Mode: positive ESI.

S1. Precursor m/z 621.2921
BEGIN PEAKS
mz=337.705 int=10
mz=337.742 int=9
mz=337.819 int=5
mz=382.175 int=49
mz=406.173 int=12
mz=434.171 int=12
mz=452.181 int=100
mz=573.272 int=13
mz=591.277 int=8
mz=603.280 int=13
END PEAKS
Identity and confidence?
Ranked ion formulas (unconfirmed): C33H41N4O8+, score 0.09. Eluted at 332 s.

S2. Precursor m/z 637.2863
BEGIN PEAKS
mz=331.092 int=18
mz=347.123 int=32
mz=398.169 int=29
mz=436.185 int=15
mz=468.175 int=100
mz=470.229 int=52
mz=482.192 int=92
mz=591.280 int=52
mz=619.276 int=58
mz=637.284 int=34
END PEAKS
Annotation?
Ion formula probably C33H41N4O9+. Eluted at 344 s.
Peaks:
- 331.092 C16H15N2O6+
- 347.123 C17H19N2O6+
- 398.169 C18H26N2O8+•
- 436.185 C21H28N2O8+•
- 468.175 C24H26N3O7+ (loss of C9H15NO2)
- 470.229 C25H32N3O6+ (loss of C8H9NO3)
- 482.192 C25H28N3O7+ (loss of C8H13NO2)
- 591.280 C32H39N4O7+ (loss of CH2O2)
- 619.276 C33H39N4O8+ (loss of H2O)
- 637.284 precursor

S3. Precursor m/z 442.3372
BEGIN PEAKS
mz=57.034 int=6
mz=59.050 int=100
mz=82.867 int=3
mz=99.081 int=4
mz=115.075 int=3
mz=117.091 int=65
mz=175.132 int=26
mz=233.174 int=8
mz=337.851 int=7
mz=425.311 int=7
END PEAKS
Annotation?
Likely PPG (7), CC(O)COC(C)COC(C)COC(C)COC(C)COC(C)COC(C)CO (C21H44O8, [M+NH4]+). Eluted at 373 s.
Candidates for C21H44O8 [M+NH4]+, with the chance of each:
- PPG (7), CC(O)COC(C)COC(C)COC(C)COC(C)COC(C)COC(C)CO: 86%
- CC(O)COCC(C)OCC(C)OCC(C)OCC(C)OCC(C)OCC(C)O: 3%
- none of these: 11%
Peaks:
- 57.034 C3H5O+
- 59.050 C3H7O+
- 117.091 C6H13O2+
- 175.132 C9H19O3+
- 233.174 C12H25O4+
- 425.311 C21H45O8+ (loss of NH3)

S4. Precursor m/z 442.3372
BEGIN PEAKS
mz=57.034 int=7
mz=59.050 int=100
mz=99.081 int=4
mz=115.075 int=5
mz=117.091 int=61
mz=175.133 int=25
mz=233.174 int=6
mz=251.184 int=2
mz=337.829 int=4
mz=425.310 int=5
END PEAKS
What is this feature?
Likely PPG (7), CC(O)COC(C)COC(C)COC(C)COC(C)COC(C)COC(C)CO (C21H44O8, [M+NH4]+). Eluted at 371 s.
Candidates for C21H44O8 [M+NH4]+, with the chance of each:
- PPG (7), CC(O)COC(C)COC(C)COC(C)COC(C)COC(C)COC(C)CO: 86%
- CC(O)COCC(C)OCC(C)OCC(C)OCC(C)OCC(C)OCC(C)O: 3%
- none of these: 11%
Peaks:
- 57.034 C3H5O+
- 59.050 C3H7O+
- 115.075 C6H11O2+
- 117.091 C6H13O2+
- 175.133 C9H19O3+
- 233.174 C12H25O4+
- 425.310 C21H45O8+ (loss of NH3)

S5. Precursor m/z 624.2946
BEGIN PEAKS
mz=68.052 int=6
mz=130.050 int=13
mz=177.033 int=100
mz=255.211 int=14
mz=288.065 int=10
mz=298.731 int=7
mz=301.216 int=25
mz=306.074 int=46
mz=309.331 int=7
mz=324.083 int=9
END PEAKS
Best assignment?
Ion formula probably C30H46N3O9S+. Eluted at 332 s.
Peaks:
- 130.050 C5H8NO3+
- 255.211 C19H27+
- 301.216 C20H29O2+
- 306.074 C10H16N3O6S+
- 324.083 C13H14N3O7+

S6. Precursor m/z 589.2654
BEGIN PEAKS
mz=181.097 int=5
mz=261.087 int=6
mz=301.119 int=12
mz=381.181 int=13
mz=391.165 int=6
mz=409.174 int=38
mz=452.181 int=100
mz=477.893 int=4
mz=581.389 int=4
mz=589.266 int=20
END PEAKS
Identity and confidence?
C32H37N4O7+; most likely C32H36N4O7 as [M+H]+. No structure assigned. Eluted at 316 s.
Peaks:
- 181.097 C9H13N2O2+
- 261.087 C13H13N2O4+
- 301.119 C16H17N2O4+
- 381.181 C22H25N2O4+
- 391.165 C23H23N2O4+ (loss of C9H14N2O3)
- 452.181 C24H26N3O6+ (loss of C8H11NO)
- 589.266 precursor

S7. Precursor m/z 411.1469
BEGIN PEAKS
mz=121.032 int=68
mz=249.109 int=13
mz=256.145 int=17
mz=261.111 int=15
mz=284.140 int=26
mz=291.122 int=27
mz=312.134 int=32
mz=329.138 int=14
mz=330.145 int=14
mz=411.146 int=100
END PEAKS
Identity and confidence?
C20H27O7S+; most likely C20H26O7S as [M+H]+. No structure assigned. Eluted at 326 s.
Candidates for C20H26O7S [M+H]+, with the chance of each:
- C[S+]([O-])CC(C)(O)C1OC(=O)C=C2C3(C)CCCC4(C)C(=O)OC(C43)C3OC231: 47%
- none of these: 53%
Peaks:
- 121.032 C4H9O2S+
- 256.145 C17H20O2+•
- 261.111 C15H17O4+ (loss of C5H10O3S)
- 284.140 C18H20O3+•
- 291.122 C16H19O5+ (loss of C4H8O2S)
- 329.138 C19H21O5+ (loss of CH6O2S)
- 330.145 C19H22O5+•
- 411.146 precursor

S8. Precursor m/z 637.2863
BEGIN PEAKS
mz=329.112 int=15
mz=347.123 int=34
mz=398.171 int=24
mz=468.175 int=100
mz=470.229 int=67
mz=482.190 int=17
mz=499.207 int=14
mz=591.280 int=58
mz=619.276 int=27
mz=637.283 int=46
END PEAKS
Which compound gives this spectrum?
C33H41N4O9+; most likely C33H40N4O9 as [M+H]+. No structure assigned. Class: Tetrapyrroles and derivatives. Eluted at 346 s.
Peaks:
- 329.112 C17H17N2O5+
- 347.123 C17H19N2O6+
- 398.171 C21H24N3O5+
- 468.175 C24H26N3O7+ (loss of C9H15NO2)
- 470.229 C25H32N3O6+ (loss of C8H9NO3)
- 499.207 C26H31N2O8+ (loss of C7H10N2O)
- 591.280 C32H39N4O7+ (loss of CH2O2)
- 619.276 C33H39N4O8+ (loss of H2O)
- 637.283 precursor

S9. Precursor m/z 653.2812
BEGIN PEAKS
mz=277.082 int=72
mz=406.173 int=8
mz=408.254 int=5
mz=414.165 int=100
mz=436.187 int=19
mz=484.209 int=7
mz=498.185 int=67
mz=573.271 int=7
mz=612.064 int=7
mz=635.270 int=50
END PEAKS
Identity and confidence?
Ion formula probably C33H41N4O10+. Another ion of the same compound would help confirm this. Eluted at 336 s.
Peaks:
- 277.082 C13H13N2O5+
- 408.254 C26H34NO3+
- 414.165 C21H24N3O6+
- 436.187 C24H26N3O5+
- 635.270 C33H39N4O9+ (loss of H2O)

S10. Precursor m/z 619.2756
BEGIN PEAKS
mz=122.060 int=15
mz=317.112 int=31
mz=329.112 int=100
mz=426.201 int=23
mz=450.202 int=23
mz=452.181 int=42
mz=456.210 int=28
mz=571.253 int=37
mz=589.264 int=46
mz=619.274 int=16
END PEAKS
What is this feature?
C33H39N4O8+; most likely C33H38N4O8 as [M+H]+. No structure assigned. A better scan would help confirm this. Eluted at 339 s.
Peaks:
- 122.060 C7H8NO+
- 317.112 C16H17N2O5+
- 329.112 C17H17N2O5+
- 426.201 C23H28N3O5+ (loss of C10H11NO3)
- 450.202 C25H28N3O5+ (loss of C8H11NO3)
- 452.181 C24H26N3O6+ (loss of C9H13NO2)
- 589.264 C32H37N4O7+ (loss of CH2O)
- 619.274 precursor

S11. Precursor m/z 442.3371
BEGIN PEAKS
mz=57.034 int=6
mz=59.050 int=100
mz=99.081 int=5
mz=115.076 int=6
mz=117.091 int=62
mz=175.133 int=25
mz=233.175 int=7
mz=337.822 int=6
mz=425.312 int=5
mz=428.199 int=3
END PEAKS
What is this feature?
Likely PPG (7), CC(O)COC(C)COC(C)COC(C)COC(C)COC(C)COC(C)CO (C21H44O8, [M+NH4]+). Eluted at 373 s.
Candidates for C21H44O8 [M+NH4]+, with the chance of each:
- PPG (7), CC(O)COC(C)COC(C)COC(C)COC(C)COC(C)COC(C)CO: 85%
- CC(O)COCC(C)OCC(C)OCC(C)OCC(C)OCC(C)OCC(C)O: 3%
- none of these: 12%
Peaks:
- 57.034 C3H5O+
- 59.050 C3H7O+
- 99.081 C6H11O+
- 115.076 C6H11O2+
- 117.091 C6H13O2+
- 175.133 C9H19O3+
- 233.175 C12H25O4+
- 425.312 C21H45O8+ (loss of NH3)

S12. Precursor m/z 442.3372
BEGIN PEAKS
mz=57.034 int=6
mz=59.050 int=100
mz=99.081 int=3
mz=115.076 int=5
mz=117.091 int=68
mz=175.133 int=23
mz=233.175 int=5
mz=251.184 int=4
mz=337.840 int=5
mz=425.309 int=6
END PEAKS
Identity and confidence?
Likely PPG (7), CC(O)COC(C)COC(C)COC(C)COC(C)COC(C)COC(C)CO (C21H44O8, [M+NH4]+). Class: Organooxygen compounds. Eluted at 372 s.
Candidates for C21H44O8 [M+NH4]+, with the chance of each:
- PPG (7), CC(O)COC(C)COC(C)COC(C)COC(C)COC(C)COC(C)CO: 86%
- CC(O)COCC(C)OCC(C)OCC(C)OCC(C)OCC(C)OCC(C)O: 3%
- none of these: 11%
Peaks:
- 57.034 C3H5O+
- 59.050 C3H7O+
- 115.076 C6H11O2+
- 117.091 C6H13O2+
- 175.133 C9H19O3+
- 233.175 C12H25O4+

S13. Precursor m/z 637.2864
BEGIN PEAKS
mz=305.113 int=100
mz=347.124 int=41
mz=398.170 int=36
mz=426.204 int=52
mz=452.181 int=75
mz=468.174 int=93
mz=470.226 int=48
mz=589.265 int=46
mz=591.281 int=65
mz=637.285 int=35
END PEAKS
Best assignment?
C33H41N4O9+; most likely C33H40N4O9 as [M+H]+. No structure assigned. A better scan would help confirm this. Eluted at 316 s.
Peaks:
- 305.113 C15H17N2O5+
- 347.124 C17H19N2O6+
- 398.170 C21H24N3O5+
- 452.181 C24H26N3O6+ (loss of C9H15NO3)
- 470.226 C22H34N2O9+•
- 589.265 C32H37N4O7+ (loss of CH4O2)
- 591.281 C32H39N4O7+ (loss of CH2O2)
- 637.285 precursor

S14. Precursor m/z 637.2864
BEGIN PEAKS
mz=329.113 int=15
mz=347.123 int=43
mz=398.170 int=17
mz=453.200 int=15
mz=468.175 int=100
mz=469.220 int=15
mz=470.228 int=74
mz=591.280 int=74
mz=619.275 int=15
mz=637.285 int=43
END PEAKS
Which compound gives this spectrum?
C33H41N4O9+; most likely C33H40N4O9 as [M+H]+. No structure assigned. Eluted at 329 s.
Peaks:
- 329.113 C17H17N2O5+
- 347.123 C17H19N2O6+
- 398.170 C21H24N3O5+
- 453.200 C22H31NO9+•
- 468.175 C24H26N3O7+ (loss of C9H15NO2)
- 469.220 C25H31N3O6+•
- 470.228 C25H32N3O6+ (loss of C8H9NO3)
- 591.280 C32H39N4O7+ (loss of CH2O2)
- 619.275 C33H39N4O8+ (loss of H2O)
- 637.285 precursor

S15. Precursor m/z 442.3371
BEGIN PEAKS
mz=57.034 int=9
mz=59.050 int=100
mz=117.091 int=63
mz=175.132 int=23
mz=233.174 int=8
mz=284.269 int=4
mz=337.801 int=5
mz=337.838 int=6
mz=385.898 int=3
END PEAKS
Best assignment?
Likely PPG (7), CC(O)COC(C)COC(C)COC(C)COC(C)COC(C)COC(C)CO (C21H44O8, [M+NH4]+). Class: Organooxygen compounds. Eluted at 367 s.
Candidates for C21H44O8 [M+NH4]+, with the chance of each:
- PPG (7), CC(O)COC(C)COC(C)COC(C)COC(C)COC(C)COC(C)CO: 85%
- CC(O)COCC(C)OCC(C)OCC(C)OCC(C)OCC(C)OCC(C)O: 3%
- none of these: 12%
Peaks:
- 57.034 C3H5O+
- 59.050 C3H7O+
- 117.091 C6H13O2+
- 175.132 C9H19O3+

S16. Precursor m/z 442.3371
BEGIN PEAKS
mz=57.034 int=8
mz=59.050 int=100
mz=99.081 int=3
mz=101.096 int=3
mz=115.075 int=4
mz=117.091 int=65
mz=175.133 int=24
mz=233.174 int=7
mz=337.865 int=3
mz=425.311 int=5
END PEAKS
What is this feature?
Likely PPG (7), CC(O)COC(C)COC(C)COC(C)COC(C)COC(C)COC(C)CO (C21H44O8, [M+NH4]+). Class: Organooxygen compounds. Eluted at 369 s.
Candidates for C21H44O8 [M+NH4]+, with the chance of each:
- PPG (7), CC(O)COC(C)COC(C)COC(C)COC(C)COC(C)COC(C)CO: 86%
- CC(O)COCC(C)OCC(C)OCC(C)OCC(C)OCC(C)OCC(C)O: 3%
- none of these: 11%
Peaks:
- 57.034 C3H5O+
- 59.050 C3H7O+
- 115.075 C6H11O2+
- 117.091 C6H13O2+
- 175.133 C9H19O3+
- 233.174 C12H25O4+
- 425.311 C21H45O8+ (loss of NH3)

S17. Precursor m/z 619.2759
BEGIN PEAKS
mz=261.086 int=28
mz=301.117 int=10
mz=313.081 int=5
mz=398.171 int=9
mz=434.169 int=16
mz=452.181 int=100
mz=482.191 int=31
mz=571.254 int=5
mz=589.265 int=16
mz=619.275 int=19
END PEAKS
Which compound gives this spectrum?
Ion formula probably C33H39N4O8+. Eluted at 319 s.
Peaks:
- 261.086 C13H13N2O4+
- 313.081 C16H13N2O5+
- 398.171 C21H24N3O5+
- 434.169 C21H26N2O8+•
- 452.181 C24H26N3O6+ (loss of C9H13NO2)
- 482.191 C25H28N3O7+ (loss of C8H11NO)
- 571.254 C32H35N4O6+ (loss of CH4O2)
- 589.265 C32H37N4O7+ (loss of CH2O)
- 619.275 precursor

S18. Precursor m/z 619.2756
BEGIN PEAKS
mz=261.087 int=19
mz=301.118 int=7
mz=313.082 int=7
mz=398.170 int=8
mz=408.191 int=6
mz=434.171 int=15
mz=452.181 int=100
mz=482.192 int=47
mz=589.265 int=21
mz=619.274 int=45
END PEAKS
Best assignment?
C33H39N4O8+; most likely C33H38N4O8 as [M+H]+. No structure assigned. Eluted at 315 s.
Peaks:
- 261.087 C13H13N2O4+
- 301.118 C16H17N2O4+
- 313.082 C16H13N2O5+
- 398.170 C21H24N3O5+
- 408.191 C23H26N3O4+
- 434.171 C24H24N3O5+ (loss of C9H15NO3)
- 452.181 C24H26N3O6+ (loss of C9H13NO2)
- 482.192 C25H28N3O7+ (loss of C8H11NO)
- 589.265 C32H37N4O7+ (loss of CH2O)
- 619.274 precursor

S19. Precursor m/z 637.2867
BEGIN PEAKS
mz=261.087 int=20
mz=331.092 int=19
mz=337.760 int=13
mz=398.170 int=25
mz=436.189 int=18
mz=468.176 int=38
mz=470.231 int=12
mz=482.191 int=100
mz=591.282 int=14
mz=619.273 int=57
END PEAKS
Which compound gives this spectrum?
Ion formula probably C33H41N4O9+. Eluted at 344 s.
Peaks:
- 261.087 C13H13N2O4+
- 331.092 C16H15N2O6+
- 398.170 C21H24N3O5+
- 436.189 C26H28O6+•
- 468.176 C24H26N3O7+ (loss of C9H15NO2)
- 482.191 C25H28N3O7+ (loss of C8H13NO2)
- 591.282 C32H39N4O7+ (loss of CH2O2)

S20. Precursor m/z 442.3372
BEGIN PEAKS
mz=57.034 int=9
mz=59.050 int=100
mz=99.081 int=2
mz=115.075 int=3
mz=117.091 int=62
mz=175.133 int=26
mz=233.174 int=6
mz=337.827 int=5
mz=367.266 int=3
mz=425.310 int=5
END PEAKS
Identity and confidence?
Likely PPG (7), CC(O)COC(C)COC(C)COC(C)COC(C)COC(C)COC(C)CO (C21H44O8, [M+NH4]+). Eluted at 368 s.
Candidates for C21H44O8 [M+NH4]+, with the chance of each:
- PPG (7), CC(O)COC(C)COC(C)COC(C)COC(C)COC(C)COC(C)CO: 86%
- CC(O)COCC(C)OCC(C)OCC(C)OCC(C)OCC(C)OCC(C)O: 3%
- none of these: 11%
Peaks:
- 57.034 C3H5O+
- 59.050 C3H7O+
- 117.091 C6H13O2+
- 175.133 C9H19O3+
- 233.174 C12H25O4+
- 425.310 C21H45O8+ (loss of NH3)

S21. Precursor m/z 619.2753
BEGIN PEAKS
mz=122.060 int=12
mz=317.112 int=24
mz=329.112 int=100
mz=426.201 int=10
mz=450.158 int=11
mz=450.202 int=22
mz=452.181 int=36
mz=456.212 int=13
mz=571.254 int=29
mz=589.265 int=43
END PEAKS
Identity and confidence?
C33H39N4O8+; most likely C33H38N4O8 as [M+H]+. No structure assigned. A better scan would help confirm this. Eluted at 338 s.
Peaks:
- 122.060 C7H8NO+
- 317.112 C16H17N2O5+
- 329.112 C17H17N2O5+
- 426.201 C23H28N3O5+ (loss of C10H11NO3)
- 450.202 C25H28N3O5+ (loss of C8H11NO3)
- 452.181 C24H26N3O6+ (loss of C9H13NO2)
- 456.212 C24H30N3O6+ (loss of C9H9NO2)
- 571.254 C32H35N4O6+ (loss of CH4O2)
- 589.265 C32H37N4O7+ (loss of CH2O)

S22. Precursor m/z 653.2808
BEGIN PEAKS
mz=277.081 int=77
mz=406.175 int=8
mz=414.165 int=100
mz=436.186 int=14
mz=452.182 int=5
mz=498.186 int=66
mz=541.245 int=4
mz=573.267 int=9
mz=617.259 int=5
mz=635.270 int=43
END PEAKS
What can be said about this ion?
Ion formula probably C33H41N4O10+. Another ion of the same compound would help confirm this. Eluted at 335 s.
Peaks:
- 277.081 C13H13N2O5+
- 406.175 C23H24N3O4+
- 414.165 C21H24N3O6+
- 436.186 C24H26N3O5+
- 452.182 C24H26N3O6+
- 498.186 C25H28N3O8+ (loss of C8H13NO2)
- 617.259 C33H37N4O8+ (loss of 2 H2O)
- 635.270 C33H39N4O9+ (loss of H2O)

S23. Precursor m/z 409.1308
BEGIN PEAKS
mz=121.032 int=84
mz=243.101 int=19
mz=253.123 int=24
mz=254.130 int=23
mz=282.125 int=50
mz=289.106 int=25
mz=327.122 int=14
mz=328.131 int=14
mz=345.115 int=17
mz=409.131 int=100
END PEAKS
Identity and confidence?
C20H25O7S+; most likely C20H24O7S as [M+H]+. No structure assigned. Eluted at 324 s.
Candidates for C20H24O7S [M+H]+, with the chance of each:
- SR-Podolactone D, C[S+]([O-])CC(C)(O)C1OC(=O)C=C2C3(C)CC=CC4(C)C(=O)OC(C43)C3OC231: 19%
- none of these: 81%
Peaks:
- 121.032 C4H9O2S+
- 243.101 C15H15O3+ (loss of C5H10O4S)
- 253.123 C17H17O2+ (loss of C3H8O5S)
- 254.130 C17H18O2+•
- 282.125 C18H18O3+•
- 289.106 C16H17O5+ (loss of C4H8O2S)
- 327.122 C19H19O5+ (loss of CH6O2S)
- 328.131 C19H20O5+•
- 345.115 C19H21O4S+ (loss of CH2O2 + H2O)
- 409.131 precursor

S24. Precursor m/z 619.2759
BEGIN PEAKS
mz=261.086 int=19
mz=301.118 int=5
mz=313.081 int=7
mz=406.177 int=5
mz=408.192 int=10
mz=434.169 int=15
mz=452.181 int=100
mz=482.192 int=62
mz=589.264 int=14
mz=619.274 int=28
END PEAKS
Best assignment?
C33H39N4O8+; most likely C33H38N4O8 as [M+H]+. No structure assigned. Eluted at 316 s.
Peaks:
- 261.086 C13H13N2O4+
- 301.118 C16H17N2O4+
- 313.081 C16H13N2O5+
- 406.177 C23H24N3O4+
- 408.192 C23H26N3O4+
- 434.169 C21H26N2O8+•
- 452.181 C24H26N3O6+ (loss of C9H13NO2)
- 482.192 C25H28N3O7+ (loss of C8H11NO)
- 589.264 C32H37N4O7+ (loss of CH2O)
- 619.274 precursor

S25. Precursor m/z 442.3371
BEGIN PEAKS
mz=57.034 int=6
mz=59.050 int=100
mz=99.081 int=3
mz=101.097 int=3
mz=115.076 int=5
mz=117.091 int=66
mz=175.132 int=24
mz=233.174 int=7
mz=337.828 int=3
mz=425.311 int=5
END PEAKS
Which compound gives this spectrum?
Likely PPG (7), CC(O)COC(C)COC(C)COC(C)COC(C)COC(C)COC(C)CO (C21H44O8, [M+NH4]+). Eluted at 370 s.
Candidates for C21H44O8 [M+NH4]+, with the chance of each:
- PPG (7), CC(O)COC(C)COC(C)COC(C)COC(C)COC(C)COC(C)CO: 86%
- CC(O)COCC(C)OCC(C)OCC(C)OCC(C)OCC(C)OCC(C)O: 3%
- none of these: 11%
Peaks:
- 57.034 C3H5O+
- 59.050 C3H7O+
- 115.076 C6H11O2+
- 117.091 C6H13O2+
- 175.132 C9H19O3+
- 233.174 C12H25O4+
- 425.311 C21H45O8+ (loss of NH3)

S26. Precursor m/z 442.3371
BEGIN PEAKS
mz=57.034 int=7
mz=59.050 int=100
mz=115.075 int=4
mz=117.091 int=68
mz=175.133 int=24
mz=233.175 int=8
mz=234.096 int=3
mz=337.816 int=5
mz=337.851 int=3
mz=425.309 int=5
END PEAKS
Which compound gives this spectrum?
Likely PPG (7), CC(O)COC(C)COC(C)COC(C)COC(C)COC(C)COC(C)CO (C21H44O8, [M+NH4]+). Eluted at 367 s.
Candidates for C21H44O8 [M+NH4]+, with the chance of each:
- PPG (7), CC(O)COC(C)COC(C)COC(C)COC(C)COC(C)COC(C)CO: 86%
- CC(O)COCC(C)OCC(C)OCC(C)OCC(C)OCC(C)OCC(C)O: 3%
- none of these: 11%
Peaks:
- 57.034 C3H5O+
- 59.050 C3H7O+
- 115.075 C6H11O2+
- 117.091 C6H13O2+
- 175.133 C9H19O3+
- 233.175 C12H25O4+

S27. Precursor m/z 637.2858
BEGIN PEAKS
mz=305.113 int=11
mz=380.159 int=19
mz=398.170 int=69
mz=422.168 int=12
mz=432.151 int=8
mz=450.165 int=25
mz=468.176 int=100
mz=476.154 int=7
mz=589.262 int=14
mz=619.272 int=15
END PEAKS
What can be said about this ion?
C33H41N4O9+; most likely C33H40N4O9 as [M+H]+. No structure assigned. A better scan would help confirm this. Eluted at 323 s.
Peaks:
- 305.113 C15H17N2O5+
- 380.159 C21H22N3O4+
- 398.170 C21H24N3O5+
- 422.168 C20H26N2O8+•
- 450.165 C24H24N3O6+ (loss of C9H17NO3)
- 468.176 C24H26N3O7+ (loss of C9H15NO2)

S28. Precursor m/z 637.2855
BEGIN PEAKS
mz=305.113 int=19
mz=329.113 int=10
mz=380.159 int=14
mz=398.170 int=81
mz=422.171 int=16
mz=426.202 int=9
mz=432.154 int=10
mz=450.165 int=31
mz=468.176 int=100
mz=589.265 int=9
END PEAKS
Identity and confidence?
C33H41N4O9+; most likely C33H40N4O9 as [M+H]+. No structure assigned. A better scan would help confirm this. Eluted at 321 s.
Peaks:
- 305.113 C15H17N2O5+
- 329.113 C17H17N2O5+
- 398.170 C21H24N3O5+
- 422.171 C23H24N3O5+
- 426.202 C23H28N3O5+
- 432.154 C24H22N3O5+
- 450.165 C24H24N3O6+ (loss of C9H17NO3)
- 468.176 C24H26N3O7+ (loss of C9H15NO2)
- 589.265 C32H37N4O7+ (loss of CH4O2)

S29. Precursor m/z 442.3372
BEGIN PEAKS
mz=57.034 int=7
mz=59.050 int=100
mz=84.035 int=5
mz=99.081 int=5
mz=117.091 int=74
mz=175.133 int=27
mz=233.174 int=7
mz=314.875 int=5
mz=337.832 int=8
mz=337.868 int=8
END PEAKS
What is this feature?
Likely PPG (7), CC(O)COC(C)COC(C)COC(C)COC(C)COC(C)COC(C)CO (C21H44O8, [M+NH4]+). Class: Organooxygen compounds. Eluted at 374 s.
Candidates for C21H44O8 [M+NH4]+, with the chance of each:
- PPG (7), CC(O)COC(C)COC(C)COC(C)COC(C)COC(C)COC(C)CO: 85%
- CC(O)COCC(C)OCC(C)OCC(C)OCC(C)OCC(C)OCC(C)O: 3%
- none of these: 12%
Peaks:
- 57.034 C3H5O+
- 59.050 C3H7O+
- 99.081 C6H11O+
- 117.091 C6H13O2+
- 175.133 C9H19O3+
- 233.174 C12H25O4+

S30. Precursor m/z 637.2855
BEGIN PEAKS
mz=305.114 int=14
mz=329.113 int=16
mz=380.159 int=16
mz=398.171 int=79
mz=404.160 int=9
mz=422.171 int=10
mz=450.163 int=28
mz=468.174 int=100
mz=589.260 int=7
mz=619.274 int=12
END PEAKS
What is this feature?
C33H41N4O9+; most likely C33H40N4O9 as [M+H]+. No structure assigned. A better scan would help confirm this. Eluted at 322 s.
Peaks:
- 305.114 C15H17N2O5+
- 329.113 C17H17N2O5+
- 398.171 C21H24N3O5+
- 404.160 C23H22N3O4+
- 422.171 C23H24N3O5+
- 450.163 C21H26N2O9+•
- 619.274 C33H39N4O8+ (loss of H2O)

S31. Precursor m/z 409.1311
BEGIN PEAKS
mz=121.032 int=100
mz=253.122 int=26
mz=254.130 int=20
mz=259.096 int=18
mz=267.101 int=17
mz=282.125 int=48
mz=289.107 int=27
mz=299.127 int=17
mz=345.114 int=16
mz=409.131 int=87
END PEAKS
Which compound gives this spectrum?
C20H25O7S+; most likely C20H24O7S as [M+H]+. No structure assigned. Eluted at 321 s.
Candidates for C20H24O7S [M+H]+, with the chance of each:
- SR-Podolactone D, C[S+]([O-])CC(C)(O)C1OC(=O)C=C2C3(C)CC=CC4(C)C(=O)OC(C43)C3OC231: 20%
- none of these: 80%
Peaks:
- 121.032 C4H9O2S+
- 253.122 C17H17O2+ (loss of C3H8O5S)
- 254.130 C17H18O2+•
- 259.096 C15H15O4+ (loss of C5H10O3S)
- 267.101 C17H15O3+ (loss of C3H10O4S)
- 282.125 C18H18O3+•
- 289.107 C16H17O5+ (loss of C4H8O2S)
- 299.127 C18H19O4+ (loss of C2H6O3S)
- 409.131 precursor

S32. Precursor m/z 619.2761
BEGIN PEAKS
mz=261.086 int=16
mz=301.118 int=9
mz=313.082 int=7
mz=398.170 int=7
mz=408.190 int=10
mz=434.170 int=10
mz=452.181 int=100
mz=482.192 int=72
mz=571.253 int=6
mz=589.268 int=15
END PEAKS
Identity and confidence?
C33H39N4O8+; most likely C33H38N4O8 as [M+H]+. No structure assigned. Eluted at 317 s.
Peaks:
- 261.086 C13H13N2O4+
- 301.118 C16H17N2O4+
- 313.082 C16H13N2O5+
- 398.170 C21H24N3O5+
- 408.190 C23H26N3O4+
- 434.170 C24H24N3O5+ (loss of C9H15NO3)
- 452.181 C24H26N3O6+ (loss of C9H13NO2)
- 482.192 C25H28N3O7+ (loss of C8H11NO)

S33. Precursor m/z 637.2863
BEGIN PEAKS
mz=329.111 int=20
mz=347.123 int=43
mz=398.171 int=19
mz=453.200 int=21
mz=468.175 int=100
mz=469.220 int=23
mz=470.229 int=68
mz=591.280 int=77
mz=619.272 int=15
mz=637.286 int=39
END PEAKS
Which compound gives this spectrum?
C33H41N4O9+; most likely C33H40N4O9 as [M+H]+. No structure assigned. Eluted at 328 s.
Peaks:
- 329.111 C14H19NO8+•
- 347.123 C17H19N2O6+
- 398.171 C21H24N3O5+
- 453.200 C22H31NO9+•
- 468.175 C24H26N3O7+ (loss of C9H15NO2)
- 469.220 C25H31N3O6+•
- 470.229 C25H32N3O6+ (loss of C8H9NO3)
- 591.280 C32H39N4O7+ (loss of CH2O2)
- 637.286 precursor

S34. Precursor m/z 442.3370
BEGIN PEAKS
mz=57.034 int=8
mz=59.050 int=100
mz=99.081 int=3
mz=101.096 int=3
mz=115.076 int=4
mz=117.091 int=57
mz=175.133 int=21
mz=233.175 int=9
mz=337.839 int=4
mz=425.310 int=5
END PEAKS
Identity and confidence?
Likely PPG (7), CC(O)COC(C)COC(C)COC(C)COC(C)COC(C)COC(C)CO (C21H44O8, [M+NH4]+). Class: Organooxygen compounds. Eluted at 371 s.
Candidates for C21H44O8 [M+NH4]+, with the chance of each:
- PPG (7), CC(O)COC(C)COC(C)COC(C)COC(C)COC(C)COC(C)CO: 86%
- CC(O)COCC(C)OCC(C)OCC(C)OCC(C)OCC(C)OCC(C)O: 3%
- none of these: 11%
Peaks:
- 57.034 C3H5O+
- 59.050 C3H7O+
- 117.091 C6H13O2+
- 175.133 C9H19O3+
- 233.175 C12H25O4+
- 425.310 C21H45O8+ (loss of NH3)

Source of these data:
Sample origin: Podocarpus macrophyllus
Acquired on: Orbitrap Fusion
Material: flower
Setting: botanical garden, adult live plants
Title: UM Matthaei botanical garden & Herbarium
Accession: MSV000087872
